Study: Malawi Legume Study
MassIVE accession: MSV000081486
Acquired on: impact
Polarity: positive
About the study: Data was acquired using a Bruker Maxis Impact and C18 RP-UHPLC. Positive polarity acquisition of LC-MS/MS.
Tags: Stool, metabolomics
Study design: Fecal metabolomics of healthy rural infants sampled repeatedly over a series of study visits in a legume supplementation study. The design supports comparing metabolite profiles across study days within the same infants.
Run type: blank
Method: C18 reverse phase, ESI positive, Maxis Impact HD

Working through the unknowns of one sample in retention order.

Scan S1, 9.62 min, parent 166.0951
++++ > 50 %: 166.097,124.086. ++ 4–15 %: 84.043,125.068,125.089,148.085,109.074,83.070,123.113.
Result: Tentative composition C10H13O2+. The selected precursor is its M+1 isotope peak.

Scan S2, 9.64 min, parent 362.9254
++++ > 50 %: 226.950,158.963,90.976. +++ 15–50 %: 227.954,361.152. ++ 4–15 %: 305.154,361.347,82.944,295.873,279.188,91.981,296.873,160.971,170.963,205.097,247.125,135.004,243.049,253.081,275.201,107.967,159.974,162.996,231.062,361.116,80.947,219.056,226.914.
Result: Reads as inorganic or metal-containing ion.

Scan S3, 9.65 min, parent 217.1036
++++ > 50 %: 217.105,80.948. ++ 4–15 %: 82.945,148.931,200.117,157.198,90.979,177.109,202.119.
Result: Reads as inorganic or metal-containing ion.

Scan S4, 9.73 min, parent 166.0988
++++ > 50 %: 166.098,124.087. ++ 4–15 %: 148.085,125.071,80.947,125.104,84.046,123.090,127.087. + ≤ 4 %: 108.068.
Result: Losses from the precursor: C2H2O to 124.087. Ranked ion formulas (unconfirmed): C8H12N3O+, score 0.44.

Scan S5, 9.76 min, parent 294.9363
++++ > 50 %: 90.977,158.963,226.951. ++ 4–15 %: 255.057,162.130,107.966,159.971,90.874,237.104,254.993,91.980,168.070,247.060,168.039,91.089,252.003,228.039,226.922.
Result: Likely salt cluster ion: C4O4F6Na3+.

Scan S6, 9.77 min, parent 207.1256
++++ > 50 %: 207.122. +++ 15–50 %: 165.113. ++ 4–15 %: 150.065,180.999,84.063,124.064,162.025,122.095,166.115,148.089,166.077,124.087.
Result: Composition C10H15N4O+; not identified further. A better scan would help confirm this.

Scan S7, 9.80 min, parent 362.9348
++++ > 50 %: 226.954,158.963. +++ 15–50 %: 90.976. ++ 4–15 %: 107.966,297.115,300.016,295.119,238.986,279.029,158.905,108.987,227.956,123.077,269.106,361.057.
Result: Reads as inorganic or metal-containing ion.

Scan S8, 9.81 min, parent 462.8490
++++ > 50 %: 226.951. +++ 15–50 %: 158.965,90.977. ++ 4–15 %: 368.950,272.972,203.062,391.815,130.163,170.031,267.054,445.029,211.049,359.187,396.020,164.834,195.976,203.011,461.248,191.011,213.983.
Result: Reads as inorganic or metal-containing ion. A better scan would help confirm this.

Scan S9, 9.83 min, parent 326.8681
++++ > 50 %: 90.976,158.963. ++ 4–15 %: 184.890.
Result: Reads as inorganic or metal-containing ion. A better scan would help confirm this.

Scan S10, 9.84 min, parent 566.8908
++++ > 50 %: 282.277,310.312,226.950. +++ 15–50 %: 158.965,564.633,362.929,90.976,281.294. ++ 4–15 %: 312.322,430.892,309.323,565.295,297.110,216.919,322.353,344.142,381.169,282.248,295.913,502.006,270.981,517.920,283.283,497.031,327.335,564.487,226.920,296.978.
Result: Reads as inorganic or metal-containing ion. A better scan would help confirm this.

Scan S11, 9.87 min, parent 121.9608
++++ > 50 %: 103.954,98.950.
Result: Reads as inorganic or metal-containing ion.

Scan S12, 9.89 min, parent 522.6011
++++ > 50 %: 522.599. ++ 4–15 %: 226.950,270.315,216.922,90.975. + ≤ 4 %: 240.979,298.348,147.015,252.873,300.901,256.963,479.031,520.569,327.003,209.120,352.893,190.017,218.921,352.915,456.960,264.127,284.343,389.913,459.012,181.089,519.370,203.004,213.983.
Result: Tentative composition C36H76N+. A better scan would help confirm this.

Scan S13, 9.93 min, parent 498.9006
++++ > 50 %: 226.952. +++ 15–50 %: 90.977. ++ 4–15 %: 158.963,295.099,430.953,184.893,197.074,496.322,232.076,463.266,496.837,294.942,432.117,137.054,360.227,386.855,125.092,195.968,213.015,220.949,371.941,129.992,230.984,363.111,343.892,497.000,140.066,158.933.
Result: Reads as inorganic or metal-containing ion. A better scan would help confirm this.

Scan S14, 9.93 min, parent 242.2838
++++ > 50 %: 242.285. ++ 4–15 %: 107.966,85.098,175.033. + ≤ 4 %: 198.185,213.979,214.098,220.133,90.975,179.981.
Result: Tentative composition C16H36N+.

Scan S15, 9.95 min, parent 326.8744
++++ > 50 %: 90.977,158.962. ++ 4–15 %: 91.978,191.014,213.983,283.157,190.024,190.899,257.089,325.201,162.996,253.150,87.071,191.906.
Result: Reads as inorganic or metal-containing ion.
